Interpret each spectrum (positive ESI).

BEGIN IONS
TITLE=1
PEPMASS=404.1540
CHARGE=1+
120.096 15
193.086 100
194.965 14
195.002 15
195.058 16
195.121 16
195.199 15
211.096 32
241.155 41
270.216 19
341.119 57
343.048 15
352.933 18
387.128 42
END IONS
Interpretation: Neutral losses: NH3 to 387.128. It comes off at 4.0 min.

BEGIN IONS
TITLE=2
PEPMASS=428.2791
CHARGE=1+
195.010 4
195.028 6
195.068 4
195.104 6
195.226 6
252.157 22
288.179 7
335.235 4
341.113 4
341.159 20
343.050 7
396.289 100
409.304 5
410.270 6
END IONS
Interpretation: Best ion formula, uncertain: C26H38NO4+. It comes off at 7.4 min.

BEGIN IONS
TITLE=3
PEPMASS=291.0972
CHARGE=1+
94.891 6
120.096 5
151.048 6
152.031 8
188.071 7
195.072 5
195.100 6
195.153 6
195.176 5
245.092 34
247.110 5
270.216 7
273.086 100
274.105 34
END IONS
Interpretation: [M+H]+ of C14H14N2O5; best candidate, uncertain: Malonyltryptophan, O=C(O)CC(=O)NC(Cc1c[nH]c2ccccc12)C(=O)O. It comes off at 5.9 min.
Chance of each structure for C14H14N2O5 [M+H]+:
Malonyltryptophan, O=C(O)CC(=O)NC(Cc1c[nH]c2ccccc12)C(=O)O 56%
none of these 44%
Assigned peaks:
188.071 C11H10NO2+
195.100 C11H15O3+ (C3N2O2 lost)
245.092 C13H13N2O3+ (CH2O2 lost)
273.086 C14H13N2O4+ (H2O lost)

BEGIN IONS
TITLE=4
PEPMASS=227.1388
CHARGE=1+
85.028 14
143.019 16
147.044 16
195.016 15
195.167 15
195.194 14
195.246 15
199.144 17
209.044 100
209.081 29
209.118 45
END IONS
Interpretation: Neutral losses: CO to 199.144. It comes off at 4.6 min.

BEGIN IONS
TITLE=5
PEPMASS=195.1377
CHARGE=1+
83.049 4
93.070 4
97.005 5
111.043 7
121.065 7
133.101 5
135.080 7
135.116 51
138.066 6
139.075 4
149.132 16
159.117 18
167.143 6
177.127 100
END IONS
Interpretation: C12H19O2+; most likely C12H18O2 as [M+H]+. No structure assigned. A better scan would help confirm this. It comes off at 7.5 min.
Assigned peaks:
93.070 C7H9+
111.043 C6H7O2+ (C6H12 lost)
121.065 C8H9O+ (C4H10O lost)
133.101 C10H13+ (C2H6O2 lost)
135.080 C9H11O+ (C3H8O lost)
135.116 C10H15+ (C2H4O2 lost)
149.132 C11H17+ (CH2O2 lost)
159.117 C12H15+ (2 H2O lost)
167.143 C11H19O+ (CO lost)
177.127 C12H17O+ (H2O lost)

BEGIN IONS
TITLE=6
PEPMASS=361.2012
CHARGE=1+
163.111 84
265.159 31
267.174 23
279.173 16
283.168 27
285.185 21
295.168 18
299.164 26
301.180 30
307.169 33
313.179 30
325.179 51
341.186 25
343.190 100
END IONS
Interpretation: C21H29O5+; most likely C21H28O5 as [M+H]+. No structure assigned. A better scan would help confirm this. It comes off at 7.6 min.
Chance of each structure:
Cortisone, CC12CCC(=O)C=C1CCC1C2C(=O)CC2(C)C1CCC2(O)C(=O)CO as [M+H]+ 8%
CC12C(=O)C=CCC1CCC1C2C(=O)CC2(C)C1CCC2(O)C(=O)CO as [M+H]+ 5%
6-beta-Hydroxycortisol, CC12CCC(=O)C=C1C(O)CC1C2C(O)CC2(C)C1CCC2(O)C(=O)CO as [M+H-H2O]+ 4%
CC12CCC(=O)C=C1C=CC1C2C(O)CC2(C)C1CCC2(O)C(=O)CO as [M+H]+ 4%
CC12CCC(=O)CC1=CCC1C2C(=O)CC2(C)C1CCC2(O)C(=O)CO as [M+H]+ 3%
none of these 76%
Assigned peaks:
163.111 C11H15O+
265.159 C19H21O+ (C2H8O4 lost)
267.174 C19H23O+ (C2H6O4 lost)
279.173 C20H23O+ (CH6O4 lost)
283.168 C19H23O2+ (C2H6O3 lost)
285.185 C19H25O2+ (C2H4O3 lost)
295.168 C20H23O2+ (CH6O3 lost)
299.164 C19H23O3+ (C2H6O2 lost)
301.180 C19H25O3+ (C2H4O2 lost)
307.169 C21H23O2+ (3 H2O lost)
313.179 C20H25O3+ (CH4O2 lost)
325.179 C21H25O3+ (2 H2O lost)
343.190 C21H27O4+ (H2O lost)

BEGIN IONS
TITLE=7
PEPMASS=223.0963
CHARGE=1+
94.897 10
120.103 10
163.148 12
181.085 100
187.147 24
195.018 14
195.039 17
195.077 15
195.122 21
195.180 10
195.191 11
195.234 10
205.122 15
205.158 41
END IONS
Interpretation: The ion is C12H15O4+. Much of the strong signal is not assigned to this ion. It comes off at 8.7 min.

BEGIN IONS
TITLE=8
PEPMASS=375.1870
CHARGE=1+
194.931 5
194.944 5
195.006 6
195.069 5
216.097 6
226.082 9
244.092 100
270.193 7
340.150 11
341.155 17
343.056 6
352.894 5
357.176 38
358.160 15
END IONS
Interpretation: Best ion formula, uncertain: C15H27N4O7+. It comes off at 3.5 min.
Assigned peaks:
216.097 C8H14N3O4+
226.082 C9H12N3O4+
244.092 C9H14N3O5+
340.150 C15H22N3O6+ (H2O + NH3 lost)
357.176 C15H25N4O6+ (H2O lost)
358.160 C15H24N3O7+ (NH3 lost)

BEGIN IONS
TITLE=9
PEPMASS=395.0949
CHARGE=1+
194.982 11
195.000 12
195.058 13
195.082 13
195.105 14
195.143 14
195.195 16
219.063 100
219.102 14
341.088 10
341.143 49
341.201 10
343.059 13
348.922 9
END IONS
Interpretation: Best ion formula, uncertain: C16H20NaO10+. Much of the strong signal is not assigned to this ion. It comes off at 5.0 min.

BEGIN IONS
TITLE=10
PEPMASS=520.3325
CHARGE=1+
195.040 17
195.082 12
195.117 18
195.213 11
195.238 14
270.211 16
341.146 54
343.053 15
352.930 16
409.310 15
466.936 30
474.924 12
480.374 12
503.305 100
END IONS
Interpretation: Neutral losses: NH3 to 503.305. It comes off at 5.5 min.

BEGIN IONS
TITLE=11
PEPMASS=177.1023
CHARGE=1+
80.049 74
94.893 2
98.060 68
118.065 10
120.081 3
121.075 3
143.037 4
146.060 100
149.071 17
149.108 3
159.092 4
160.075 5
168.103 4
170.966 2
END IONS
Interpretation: Likely cotinine, CN1C(=O)CCC1c1cccnc1 (C10H12N2O, [M+H]+). It comes off at 1.3 min.
Chance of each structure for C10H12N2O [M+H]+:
cotinine, CN1C(=O)CCC1c1cccnc1 82%
none of these 18%
Assigned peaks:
80.049 C5H6N+ (piece *c1cccnc1)
98.060 C5H8NO+ (piece *C1CCC(=O)N1C)
118.065 C8H8N+ (C2H5NO lost)
146.060 C9H8NO+ (CH5N lost)
149.071 C8H9N2O+ (C2H4 lost)
159.092 C10H11N2+ (H2O lost)
160.075 C10H10NO+ (NH3 lost)

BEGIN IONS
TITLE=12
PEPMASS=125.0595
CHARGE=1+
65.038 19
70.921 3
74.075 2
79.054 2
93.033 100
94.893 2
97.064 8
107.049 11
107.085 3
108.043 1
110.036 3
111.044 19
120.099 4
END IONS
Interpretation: [M+H]+ of C7H8O2; best candidate, uncertain: Guaiacol, COc1ccccc1O. It comes off at 4.3 min.
Chance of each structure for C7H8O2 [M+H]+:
Guaiacol, COc1ccccc1O 67%
methyl (E)-hex-2-en-4-ynoate, CC#CC=CC(=O)OC 7%
cyclopenta-2,4-dien-1-ylidene(methoxy)methanol, COC(O)=C1C=CC=C1 7%
none of these 19%
Assigned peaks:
65.038 C5H5+ (C2H4O2 lost)
93.033 C6H5O+ (CH4O lost)
97.064 C6H9O+ (CO lost)
107.049 C7H7O+ (H2O lost)
111.044 C6H7O2+ (CH2 lost)

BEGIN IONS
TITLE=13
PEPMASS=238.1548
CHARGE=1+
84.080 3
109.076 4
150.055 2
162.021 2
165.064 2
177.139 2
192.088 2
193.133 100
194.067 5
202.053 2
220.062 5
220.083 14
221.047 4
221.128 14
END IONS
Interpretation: C12H20N3O2+; most likely C12H19N3O2 as [M+H]+. No structure assigned. It comes off at 1.3 min.
Assigned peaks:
193.133 C11H17N2O+ (CH3NO lost)
221.128 C12H17N2O2+ (NH3 lost)

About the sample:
Sample origin: Homo sapiens
MS platform: LTQ Orbitrap
Material: urine
Treatment: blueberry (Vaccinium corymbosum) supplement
Time: 0 min
Method: positive ionization, DDA, LTQ Orbitrap
Project: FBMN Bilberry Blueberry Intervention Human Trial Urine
